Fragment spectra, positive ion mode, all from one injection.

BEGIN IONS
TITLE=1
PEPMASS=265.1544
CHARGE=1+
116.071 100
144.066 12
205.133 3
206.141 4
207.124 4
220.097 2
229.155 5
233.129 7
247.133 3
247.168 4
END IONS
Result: Ion C14H21N2O3+, likely [M+H]+ of C14H20N2O3; structure open. Estimated probability 0.77. Retention 3.1 min.
Fragment ions: 116.071 = C5H10NO2+; 144.066 = C6H10NO3+; 233.129 = C13H17N2O2+

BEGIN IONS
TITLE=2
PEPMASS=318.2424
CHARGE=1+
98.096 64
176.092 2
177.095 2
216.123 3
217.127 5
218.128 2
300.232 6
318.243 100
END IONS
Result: Ion C20H32NO2+, likely [M+H]+ of C20H31NO2; structure open. Estimated probability 0.76. Retention 3.1 min.
Structure candidates for C20H31NO2 [M+H]+, most likely first: C=C1CCCC2(C)CC3OC(=O)C(CN4CCCCC4)C3CC12 (0.12); OC1CCCC(C(O)(CCN2CCCCC2)c2ccccc2)C1 (0.06); Oc1ccccc1C(O)(CCN1CCCCC1)C1CCCCC1 (in silico) (0.04); other (0.78)
Fragment ions: 98.096 = C6H12N+; 300.232 = C20H30NO+; 318.243 = C20H32NO2+ precursor

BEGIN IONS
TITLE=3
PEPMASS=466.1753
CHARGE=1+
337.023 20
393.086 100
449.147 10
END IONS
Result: Not annotated. Retention 3.1 min.

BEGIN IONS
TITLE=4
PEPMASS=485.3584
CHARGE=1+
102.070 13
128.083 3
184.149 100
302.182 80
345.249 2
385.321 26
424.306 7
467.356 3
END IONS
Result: The ion is C26H49N2O6+. A better scan would help confirm this. Retention 3.2 min.

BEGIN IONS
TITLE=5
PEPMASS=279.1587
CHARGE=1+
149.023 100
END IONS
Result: Ion C16H23O4+, likely [M+H]+ of C16H22O4; structure open. Likely class: Benzene and substituted derivatives. Estimated probability 0.90. Retention 3.2 min.
Structure candidates for C16H22O4 [M+H]+, most likely first: Dibutyl phthalate, CCCCOC(=O)c1ccccc1C(=O)OCCCC (0.30); Diisobutyl phthalate, CC(C)COC(=O)c1ccccc1C(=O)OCC(C)C (0.08); MEHP, CCCCC(CC)COC(=O)c1ccccc1C(=O)O (0.05); Octyl hydrogen phthalate, CCCCCCCCOC(=O)c1ccccc1C(=O)O (0.05); other (0.52)
Fragment ions: 149.023 = C8H5O3+

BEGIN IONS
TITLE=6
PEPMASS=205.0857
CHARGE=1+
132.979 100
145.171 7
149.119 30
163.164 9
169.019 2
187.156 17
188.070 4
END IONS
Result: The ion is C12H13O3+. A better scan would help confirm this. Some main peaks are unassigned, so the spectrum may be mixed. Retention 3.2 min.

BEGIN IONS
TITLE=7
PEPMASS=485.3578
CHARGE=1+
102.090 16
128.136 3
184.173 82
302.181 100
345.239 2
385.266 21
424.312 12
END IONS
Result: Best ion formula, uncertain: C26H49N2O6+. A better scan would help confirm this. Some main peaks are unassigned, so the spectrum may be mixed. Retention 3.3 min.

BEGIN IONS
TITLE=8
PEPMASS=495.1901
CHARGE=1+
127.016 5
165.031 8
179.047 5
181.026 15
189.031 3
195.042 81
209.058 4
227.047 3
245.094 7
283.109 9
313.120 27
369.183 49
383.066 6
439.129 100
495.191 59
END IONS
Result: Losses from the precursor: C4H8 to 439.129. Candidate ion formulas, none certain: C21H37O9P2+ (score 0.82, explains 100%). The first would be C21H36O9P2 as [M+H]+. Under C21H37O9P2+: assigned ions: 439.129 C17H29O9P2+, 383.066 C13H21O9P2+, 369.183 C19H30O5P+, 313.120 C15H22O5P+, 283.109 C14H20O4P+, 245.094 C11H18O4P+, 195.042 C6H12O5P+, 181.026 C5H10O5P+, 179.047 C6H12O4P+, 165.031 C5H10O4P+, 127.016 C2H8O4P+. Retention 3.4 min.

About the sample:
Acquired on: LTQ Velos ETD
Method: lipidomics LC-MS/MS positive mode
Run type: pooled QC
Project: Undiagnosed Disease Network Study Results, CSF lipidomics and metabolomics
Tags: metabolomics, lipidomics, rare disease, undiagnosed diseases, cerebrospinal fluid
